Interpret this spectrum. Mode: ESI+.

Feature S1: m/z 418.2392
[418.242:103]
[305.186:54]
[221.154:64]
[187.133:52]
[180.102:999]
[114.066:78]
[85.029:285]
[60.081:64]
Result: By mass alone: 114.066 C4H8N3O+, 85.029 C4H5O2+, 60.081 C3H10N+. Possible markers: 85.029 (the acylcarnitine marker). Observed at 2.9 min.

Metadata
Source: Homo sapiens
MS platform: Q Exactive
Study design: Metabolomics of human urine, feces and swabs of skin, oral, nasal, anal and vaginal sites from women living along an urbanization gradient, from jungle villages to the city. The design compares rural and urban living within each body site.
Material: urine
Extract: methanol
Clinical group: healthy
Method: C18 positive ESI, Q Exactive
Study: Amerindians UrbanizationGradient
